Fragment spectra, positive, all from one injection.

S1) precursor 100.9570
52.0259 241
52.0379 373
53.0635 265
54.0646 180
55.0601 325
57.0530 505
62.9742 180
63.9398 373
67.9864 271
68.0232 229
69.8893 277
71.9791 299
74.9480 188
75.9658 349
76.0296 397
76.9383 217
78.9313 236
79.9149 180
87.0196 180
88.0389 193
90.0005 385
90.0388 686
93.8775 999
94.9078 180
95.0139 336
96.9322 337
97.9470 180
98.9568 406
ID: No annotation. Retention 8.8 min. Energy setting: 15.

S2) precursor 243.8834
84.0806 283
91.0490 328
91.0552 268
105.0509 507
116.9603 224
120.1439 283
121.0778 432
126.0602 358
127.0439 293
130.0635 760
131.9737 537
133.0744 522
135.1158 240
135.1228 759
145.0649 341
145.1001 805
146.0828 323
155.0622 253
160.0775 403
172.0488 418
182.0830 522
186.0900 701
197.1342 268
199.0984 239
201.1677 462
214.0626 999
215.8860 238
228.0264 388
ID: Unassigned. Retention 9.2 min. Energy setting: 15.

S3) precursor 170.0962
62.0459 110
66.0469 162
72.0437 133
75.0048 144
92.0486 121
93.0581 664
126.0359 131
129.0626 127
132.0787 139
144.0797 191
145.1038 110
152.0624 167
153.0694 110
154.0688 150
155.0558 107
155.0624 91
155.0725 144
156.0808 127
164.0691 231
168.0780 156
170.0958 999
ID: Composition C12H12N+; not identified further. Retention 10.1 min. Energy setting: 15.

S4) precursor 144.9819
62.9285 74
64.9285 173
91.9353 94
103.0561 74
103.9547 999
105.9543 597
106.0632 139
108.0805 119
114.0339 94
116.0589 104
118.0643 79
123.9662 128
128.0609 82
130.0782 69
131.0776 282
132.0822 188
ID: Unknown. Retention 10.1 min. Energy setting: 15.

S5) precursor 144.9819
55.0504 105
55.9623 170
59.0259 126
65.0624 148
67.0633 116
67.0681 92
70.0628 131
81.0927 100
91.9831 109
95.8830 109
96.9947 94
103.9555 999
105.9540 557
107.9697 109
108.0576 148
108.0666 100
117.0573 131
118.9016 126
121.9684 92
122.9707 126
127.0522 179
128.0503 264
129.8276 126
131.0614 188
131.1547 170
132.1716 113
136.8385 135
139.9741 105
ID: No annotation. Retention 10.5 min. Energy setting: 15.

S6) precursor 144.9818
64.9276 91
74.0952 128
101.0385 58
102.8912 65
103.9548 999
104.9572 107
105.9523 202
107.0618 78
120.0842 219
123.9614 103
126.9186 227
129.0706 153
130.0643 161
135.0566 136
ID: Unknown. Retention 11.0 min. Energy setting: 15.

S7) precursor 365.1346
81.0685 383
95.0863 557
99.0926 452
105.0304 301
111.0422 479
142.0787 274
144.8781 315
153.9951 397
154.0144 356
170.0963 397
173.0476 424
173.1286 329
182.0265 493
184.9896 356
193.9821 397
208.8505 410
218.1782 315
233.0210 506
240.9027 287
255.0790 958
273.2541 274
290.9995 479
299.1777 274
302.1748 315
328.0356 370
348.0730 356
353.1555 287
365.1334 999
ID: No confident match or formula. Retention 8.7 min. Energy setting: 15.

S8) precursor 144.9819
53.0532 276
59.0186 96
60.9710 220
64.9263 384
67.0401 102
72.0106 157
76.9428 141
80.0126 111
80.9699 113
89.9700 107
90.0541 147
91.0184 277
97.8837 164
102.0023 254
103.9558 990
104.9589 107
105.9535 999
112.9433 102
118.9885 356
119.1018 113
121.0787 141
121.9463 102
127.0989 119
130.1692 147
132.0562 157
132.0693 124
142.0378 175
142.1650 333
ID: Unknown. Retention 11.1 min. Energy setting: 15.

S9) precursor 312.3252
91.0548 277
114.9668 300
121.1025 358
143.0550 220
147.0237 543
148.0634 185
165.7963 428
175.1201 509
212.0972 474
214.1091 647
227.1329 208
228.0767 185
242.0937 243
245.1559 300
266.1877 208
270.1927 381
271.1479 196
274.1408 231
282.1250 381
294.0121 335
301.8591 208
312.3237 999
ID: Tentative composition C20H42NO+. This scan alone may not settle the call. Some main peaks are unassigned, so the spectrum may be mixed. Retention 11.1 min. Energy setting: 15.

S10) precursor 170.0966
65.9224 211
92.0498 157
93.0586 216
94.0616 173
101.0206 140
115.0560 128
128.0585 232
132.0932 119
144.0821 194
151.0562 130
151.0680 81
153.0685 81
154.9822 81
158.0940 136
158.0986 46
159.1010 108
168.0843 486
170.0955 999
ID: Composition C12H12N+; not identified further. This scan alone may not settle the call. Retention 10.4 min. Energy setting: 15.

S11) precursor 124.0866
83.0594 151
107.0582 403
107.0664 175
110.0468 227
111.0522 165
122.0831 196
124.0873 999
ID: Tentative composition C6H10N3+. Retention 11.3 min. Energy setting: 15.

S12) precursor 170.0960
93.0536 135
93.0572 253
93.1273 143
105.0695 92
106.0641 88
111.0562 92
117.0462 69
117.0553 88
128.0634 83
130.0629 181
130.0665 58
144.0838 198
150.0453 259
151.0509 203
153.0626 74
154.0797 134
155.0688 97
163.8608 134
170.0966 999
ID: Composition C12H12N+; not identified further. This scan alone may not settle the call. Some main peaks are unassigned, so the spectrum may be mixed. Retention 11.3 min. Energy setting: 15.

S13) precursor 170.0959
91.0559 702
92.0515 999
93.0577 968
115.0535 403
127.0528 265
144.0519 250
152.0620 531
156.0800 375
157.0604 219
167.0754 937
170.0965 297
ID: Composition C12H12N+; not identified further. Retention 10.5 min. Energy setting: 15.

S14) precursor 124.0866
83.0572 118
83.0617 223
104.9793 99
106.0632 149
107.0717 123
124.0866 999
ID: Composition C6H10N3+; not identified further. This scan alone may not settle the call. Retention 10.5 min. Energy setting: 15.

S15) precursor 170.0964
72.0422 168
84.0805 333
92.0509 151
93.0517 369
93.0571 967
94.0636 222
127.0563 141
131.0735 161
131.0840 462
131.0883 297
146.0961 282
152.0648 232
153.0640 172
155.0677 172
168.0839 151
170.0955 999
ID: Tentative composition C12H12N+. Retention 10.3 min. Energy setting: 15.

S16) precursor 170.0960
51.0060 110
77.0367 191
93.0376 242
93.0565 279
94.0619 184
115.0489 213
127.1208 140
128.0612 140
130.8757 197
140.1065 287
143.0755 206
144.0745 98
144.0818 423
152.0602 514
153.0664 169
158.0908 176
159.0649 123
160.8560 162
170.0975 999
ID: Tentative composition C12H12N+. Some main peaks are unassigned, so the spectrum may be mixed. Retention 10.7 min. Energy setting: 15.

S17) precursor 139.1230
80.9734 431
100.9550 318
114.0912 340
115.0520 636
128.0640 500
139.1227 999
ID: Tentative composition C8H15N2+. Retention 11.3 min. Energy setting: 15.

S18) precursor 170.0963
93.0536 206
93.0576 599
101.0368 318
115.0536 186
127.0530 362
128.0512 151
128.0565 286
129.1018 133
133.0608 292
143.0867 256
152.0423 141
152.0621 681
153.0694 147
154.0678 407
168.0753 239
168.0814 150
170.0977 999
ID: Composition C12H12N+; not identified further. Retention 11.0 min. Energy setting: 15.

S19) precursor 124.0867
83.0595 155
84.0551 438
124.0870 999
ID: Composition C6H10N3+; not identified further. This scan alone may not settle the call. Retention 10.8 min. Energy setting: 15.
Peaks:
- 124.0870 = C6H10N3+ (precursor)
- 84.0551 = C3H6N3+ (C3H4 lost)
- 83.0595 = C4H7N2+ (C2H3N lost)

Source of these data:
Mass spectrometer: Waters SYNAPT G2-S
